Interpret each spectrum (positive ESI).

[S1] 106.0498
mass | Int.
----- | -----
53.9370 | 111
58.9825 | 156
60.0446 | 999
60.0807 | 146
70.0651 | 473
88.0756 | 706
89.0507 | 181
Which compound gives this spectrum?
Composition C3H8NO3+; not identified further. A better scan would help confirm this. The spectrum may be mixed. Retention 8.3 min. Energy setting: 40.

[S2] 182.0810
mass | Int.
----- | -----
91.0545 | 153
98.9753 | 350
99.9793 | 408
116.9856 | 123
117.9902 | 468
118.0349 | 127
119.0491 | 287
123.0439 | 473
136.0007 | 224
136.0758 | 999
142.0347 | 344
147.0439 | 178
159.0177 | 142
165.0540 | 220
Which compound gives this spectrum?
Tentatively Tyrosine, NC(Cc1ccc(O)cc1)C(=O)O (C9H11NO3, [M+H]+). Class: Carboxylic acids and derivatives. A better scan would help confirm this. Estimated probability 0.54. The spectrum may be mixed. Retention 8.2 min. Energy setting: 40.
Ranked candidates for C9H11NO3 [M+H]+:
- 0.54 Tyrosine, NC(Cc1ccc(O)cc1)C(=O)O
- 0.46 other
Fragment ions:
- 91.0545 C7H7+ (C2H5NO3 lost)
- 119.0491 C8H7O+ (CH5NO2 lost)
- 123.0439 C7H7O2+ (C2H5NO lost)
- 136.0758 C8H10NO+ (CH2O2 lost)
- 147.0439 C9H7O2+ (H2O + NH3 lost)
- 165.0540 C9H9O3+ (NH3 lost)

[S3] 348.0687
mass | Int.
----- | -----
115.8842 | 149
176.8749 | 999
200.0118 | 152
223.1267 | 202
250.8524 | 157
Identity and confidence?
Reads as inorganic or metal-containing ion. Estimated probability 0.65. Retention 9.8 min. Energy setting: 40.

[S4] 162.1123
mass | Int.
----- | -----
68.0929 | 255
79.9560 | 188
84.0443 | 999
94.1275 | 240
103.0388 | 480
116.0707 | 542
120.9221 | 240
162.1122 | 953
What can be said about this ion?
Tentative composition C7H16NO3+. Estimated probability 0.77. The spectrum may be mixed. Retention 8.0 min. Energy setting: 40.
Fragment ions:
- 84.0443 C4H6NO+ (C3H10O2 lost)
- 103.0388 C4H7O3+ (C3H9N lost)
- 116.0707 C5H10NO2+ (C2H6O lost)
- 162.1122 C7H16NO3+ (precursor)

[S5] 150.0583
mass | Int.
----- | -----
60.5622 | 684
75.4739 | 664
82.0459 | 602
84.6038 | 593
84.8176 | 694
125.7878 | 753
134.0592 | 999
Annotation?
Composition C5H12NO2S+; not identified further. A better scan would help confirm this. Some main peaks are unassigned, so the spectrum may be mixed. Retention 7.7 min. Energy setting: 40.

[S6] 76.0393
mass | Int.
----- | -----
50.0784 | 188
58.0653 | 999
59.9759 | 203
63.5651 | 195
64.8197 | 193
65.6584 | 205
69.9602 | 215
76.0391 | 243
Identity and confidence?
Tentative composition C2H6NO2+. Some main peaks are unassigned, so the spectrum may be mixed. Retention 9.7 min. Energy setting: 40.

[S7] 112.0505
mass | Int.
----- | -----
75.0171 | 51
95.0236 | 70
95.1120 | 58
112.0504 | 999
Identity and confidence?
C4H6N3O+; most likely C4H5N3O as [M+H]+. No structure assigned. Retention 9.8 min. Energy setting: 40.

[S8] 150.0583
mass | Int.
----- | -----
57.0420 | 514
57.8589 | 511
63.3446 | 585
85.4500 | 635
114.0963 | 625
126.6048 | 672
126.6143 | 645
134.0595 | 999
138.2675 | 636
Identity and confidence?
Tentative composition C5H12NO2S+. Some main peaks are unassigned, so the spectrum may be mixed. Retention 7.2 min. Energy setting: 40.

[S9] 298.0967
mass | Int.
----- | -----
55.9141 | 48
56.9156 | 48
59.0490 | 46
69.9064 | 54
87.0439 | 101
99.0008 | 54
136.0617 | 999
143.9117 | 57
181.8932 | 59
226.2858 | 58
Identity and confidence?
C11H16N5O3S+; most likely C11H15N5O3S as [M+H]+. No structure assigned. Estimated probability 0.70. Retention 8.7 min. Energy setting: 40.
Ranked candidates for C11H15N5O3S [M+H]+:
- 0.14 5'-methylthioadenosine, CSCC1OC(n2cnc3c(N)ncnc32)C(O)C1O
- 0.86 other
Fragment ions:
- 59.0490 C3H7O+
- 87.0439 C4H7O2+
- 99.0008 C3H3N2S+
- 136.0617 C5H6N5+

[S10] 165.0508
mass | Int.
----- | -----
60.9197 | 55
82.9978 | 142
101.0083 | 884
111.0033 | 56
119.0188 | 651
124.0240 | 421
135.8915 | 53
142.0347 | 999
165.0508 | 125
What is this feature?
Probably not a sample metabolite as such: magnesium adduct ion, MgC6H9N2O2+. Estimated probability 0.65. Retention 8.6 min. Energy setting: 40.

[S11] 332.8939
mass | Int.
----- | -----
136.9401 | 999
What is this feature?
Reads as inorganic or metal-containing ion. Estimated probability 0.65. Retention 9.8 min. Energy setting: 40.

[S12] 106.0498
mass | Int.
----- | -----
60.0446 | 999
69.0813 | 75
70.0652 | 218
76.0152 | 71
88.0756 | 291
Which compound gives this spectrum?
Tentatively SERINE, NC(CO)C(=O)O or a related isomer (C3H7NO3, [M+H]+). Class: Carboxylic acids and derivatives. Estimated probability 0.66. The spectrum may be mixed. Retention 7.4 min. Energy setting: 40.
Ranked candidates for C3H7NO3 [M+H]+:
- 0.42 SERINE, NC(CO)C(=O)O
- 0.58 other
Fragment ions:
- 60.0446 C2H6NO+ (CH2O2 lost)

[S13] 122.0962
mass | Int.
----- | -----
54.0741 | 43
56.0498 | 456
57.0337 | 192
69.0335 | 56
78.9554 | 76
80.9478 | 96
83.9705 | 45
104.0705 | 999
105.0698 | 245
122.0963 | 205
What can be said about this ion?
Composition C8H12N+; not identified further. The spectrum may be mixed. Retention 9.2 min. Energy setting: 40.

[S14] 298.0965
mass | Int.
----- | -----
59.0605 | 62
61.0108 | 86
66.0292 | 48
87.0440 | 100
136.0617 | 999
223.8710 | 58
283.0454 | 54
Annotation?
[M+H]+ of C11H15N5O3S; probably 5'-methylthioadenosine, CSCC1OC(n2cnc3c(N)ncnc32)C(O)C1O or a near isomer. Estimated probability 0.75. Retention 9.3 min. Energy setting: 40.
Ranked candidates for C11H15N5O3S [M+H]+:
- 0.22 5'-methylthioadenosine, CSCC1OC(n2cnc3c(N)ncnc32)C(O)C1O
- 0.78 other
Fragment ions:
- 59.0605 C2H7N2+
- 61.0108 C2H5S+
- 87.0440 C4H7O2+
- 136.0617 C5H6N5+

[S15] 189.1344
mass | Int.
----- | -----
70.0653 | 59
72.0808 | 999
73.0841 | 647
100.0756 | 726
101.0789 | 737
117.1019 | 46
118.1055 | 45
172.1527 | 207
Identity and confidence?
Tentatively Targinine, CNC(=N)NCCCC(N)C(=O)O or a related isomer (C7H16N4O2, [M+H]+). Estimated probability 0.50. The spectrum may be mixed. Retention 8.1 min. Energy setting: 40.
Ranked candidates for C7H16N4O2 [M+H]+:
- 0.17 Targinine, CNC(=N)NCCCC(N)C(=O)O
- 0.03 (4-amino-4-carboxybutyl)-(diaminomethylidene)-methylazanium, C[N+](CCCC(N)C(=O)[O-])=C(N)N
- 0.80 other
Fragment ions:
- 70.0653 C4H8N+
- 72.0808 C4H10N+
- 100.0756 C5H10NO+ (C2H7N3O lost)
- 117.1019 C5H13N2O+ (C2H4N2O lost)

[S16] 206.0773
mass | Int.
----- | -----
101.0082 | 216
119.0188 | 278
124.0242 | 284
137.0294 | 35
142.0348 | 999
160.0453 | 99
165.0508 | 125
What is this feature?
Probably not a sample metabolite as such: magnesium adduct ion, MgC8H12N3O2+. Estimated probability 0.76. Retention 8.8 min. Energy setting: 40.

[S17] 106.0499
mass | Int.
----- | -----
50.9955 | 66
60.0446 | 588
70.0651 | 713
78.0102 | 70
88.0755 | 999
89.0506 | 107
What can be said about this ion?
Composition C3H8NO3+; not identified further. A better scan would help confirm this. The spectrum may be mixed. Retention 8.0 min. Energy setting: 40.

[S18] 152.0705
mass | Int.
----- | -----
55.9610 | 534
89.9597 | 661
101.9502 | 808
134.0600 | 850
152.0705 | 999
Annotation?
C8H10NO2+; most likely C8H9NO2 as [M+H]+. No structure assigned. Some main peaks are unassigned, so the spectrum may be mixed. The spectrum may be mixed. Retention 9.7 min. Energy setting: 40.

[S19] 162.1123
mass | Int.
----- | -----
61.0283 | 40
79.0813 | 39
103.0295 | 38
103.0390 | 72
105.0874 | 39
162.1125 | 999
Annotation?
Composition C7H16NO3+; not identified further. Retention 8.9 min. Energy setting: 40.

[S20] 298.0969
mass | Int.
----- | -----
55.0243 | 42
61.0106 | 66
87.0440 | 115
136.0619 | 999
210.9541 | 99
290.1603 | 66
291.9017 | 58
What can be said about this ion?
[M+H]+ of C11H15N5O3S; probably 5'-methylthioadenosine, CSCC1OC(n2cnc3c(N)ncnc32)C(O)C1O or a near isomer. Estimated probability 0.75. Retention 7.8 min. Energy setting: 40.
Ranked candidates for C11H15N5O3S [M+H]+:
- 0.22 5'-methylthioadenosine, CSCC1OC(n2cnc3c(N)ncnc32)C(O)C1O
- 0.78 other
Fragment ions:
- 61.0106 C2H5S+
- 87.0440 C4H7O2+
- 136.0619 C5H6N5+

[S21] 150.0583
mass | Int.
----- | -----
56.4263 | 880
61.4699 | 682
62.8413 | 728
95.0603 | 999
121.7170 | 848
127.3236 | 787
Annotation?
Composition C5H12NO2S+; not identified further. A better scan would help confirm this. Some main peaks are unassigned, so the spectrum may be mixed. Retention 8.6 min. Energy setting: 40.

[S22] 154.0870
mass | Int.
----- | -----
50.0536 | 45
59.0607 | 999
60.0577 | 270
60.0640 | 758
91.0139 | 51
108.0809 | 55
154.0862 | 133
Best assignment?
Small ions: 108.0809 C7H10N+, 59.0607 C2H7N2+. The spectrum may be mixed. Retention 7.5 min. Energy setting: 40.

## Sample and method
Organism: Homo sapiens
Acquired on: Thermo Q Exactive Plus Orbitrap
Preparation in this study: CD163 magnetic bead isolation of myeloid cells, dried, reconstituted in 50% acetonitrile; HILIC XBridge Amide column, Q Exactive Plus, positive/negative polarity switching, m/z 70-850.
Material: tumor-infiltrating myeloid cells
Clinical group: glioblastoma
Sample metadata: chromatography: HILIC; Water''s Xbridge amide (100 x 3mm, 3.5 um); treatment: Tumor
Dataset: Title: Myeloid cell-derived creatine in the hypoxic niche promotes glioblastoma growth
